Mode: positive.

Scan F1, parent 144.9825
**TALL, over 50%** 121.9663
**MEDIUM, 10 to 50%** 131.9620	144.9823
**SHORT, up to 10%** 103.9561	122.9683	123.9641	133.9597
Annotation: Likely inorganic or metal-containing ion. Retention time: 10.0 min.

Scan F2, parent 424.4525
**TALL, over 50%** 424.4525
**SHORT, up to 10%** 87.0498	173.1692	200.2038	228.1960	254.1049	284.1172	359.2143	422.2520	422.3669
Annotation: Tentative composition C28H58NO+. This scan alone may not settle the call. Retention time: 10.0 min.

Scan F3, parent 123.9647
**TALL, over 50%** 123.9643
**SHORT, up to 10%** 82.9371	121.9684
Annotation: Likely inorganic or metal-containing ion. This scan alone may not settle the call. Retention time: 10.3 min.

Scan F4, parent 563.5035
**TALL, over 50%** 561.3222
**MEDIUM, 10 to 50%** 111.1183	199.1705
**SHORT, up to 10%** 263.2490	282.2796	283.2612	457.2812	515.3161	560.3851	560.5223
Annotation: Ion formula C36H67O4+; adduct and structure open. This scan alone may not settle the call. Some main peaks are unassigned, so the spectrum may be mixed. Retention time: 10.3 min.

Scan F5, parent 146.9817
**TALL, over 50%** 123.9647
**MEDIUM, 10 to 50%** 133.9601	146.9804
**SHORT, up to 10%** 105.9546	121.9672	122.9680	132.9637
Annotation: Likely inorganic or metal-containing ion. Retention time: 10.4 min.

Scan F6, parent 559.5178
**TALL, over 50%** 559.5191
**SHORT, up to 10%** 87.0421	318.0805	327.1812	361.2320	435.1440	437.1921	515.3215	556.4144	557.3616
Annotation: Tentative composition C34H68N2NaO2+. This ion alone may not settle the call. Retention time: 10.4 min.

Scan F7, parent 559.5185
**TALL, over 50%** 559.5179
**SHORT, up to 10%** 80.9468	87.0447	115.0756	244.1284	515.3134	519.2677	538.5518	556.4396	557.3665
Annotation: Ion formula C34H68N2NaO2+; adduct and structure open. This ion alone may not settle the call. Retention time: 10.5 min.

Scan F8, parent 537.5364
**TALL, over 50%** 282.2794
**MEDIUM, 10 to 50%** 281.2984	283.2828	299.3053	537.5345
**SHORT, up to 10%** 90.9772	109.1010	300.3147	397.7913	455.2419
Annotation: Tentatively N-[2-(hexadecanoylamino)ethyl]hexadecanamide, CCCCCCCCCCCCCCCC(=O)NCCNC(=O)CCCCCCCCCCCCCCC or a related isomer (C34H68N2O2, [M+H]+). This scan alone may not settle the call. Retention time: 10.5 min.
Peak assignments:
  109.1010 = C8H13+
  282.2794 = C18H36NO+
  537.5345 = C34H69N2O2+ (precursor)
Ranked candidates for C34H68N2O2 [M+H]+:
  N-[2-(hexadecanoylamino)ethyl]hexadecanamide, CCCCCCCCCCCCCCCC(=O)NCCNC(=O)CCCCCCCCCCCCCCC (63%)
  not listed (37%)

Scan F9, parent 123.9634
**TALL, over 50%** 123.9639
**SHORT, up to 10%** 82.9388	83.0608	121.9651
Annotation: Likely inorganic or metal-containing ion. Retention time: 10.5 min.

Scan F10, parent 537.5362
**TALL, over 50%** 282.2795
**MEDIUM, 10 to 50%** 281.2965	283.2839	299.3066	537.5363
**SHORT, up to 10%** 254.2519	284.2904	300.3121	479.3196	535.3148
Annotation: Tentatively N-[2-(hexadecanoylamino)ethyl]hexadecanamide, CCCCCCCCCCCCCCCC(=O)NCCNC(=O)CCCCCCCCCCCCCCC or a related isomer (C34H68N2O2, [M+H]+). Retention time: 10.5 min.
Peak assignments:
  281.2965 = C18H37N2+
  282.2795 = C18H36NO+
  299.3066 = C18H39N2O+
  537.5363 = C34H69N2O2+ (precursor)
Ranked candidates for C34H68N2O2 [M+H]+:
  N-[2-(hexadecanoylamino)ethyl]hexadecanamide, CCCCCCCCCCCCCCCC(=O)NCCNC(=O)CCCCCCCCCCCCCCC (68%)
  not listed (32%)

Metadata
Organism or sample type: Homo sapiens
Mass spectrometer: maXis impact HD
Sample: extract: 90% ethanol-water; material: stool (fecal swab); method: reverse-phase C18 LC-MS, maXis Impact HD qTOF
Title: American Gut Phase 1 - Metabolomics
Tags: human, stool, fecal, metabolome
Accession: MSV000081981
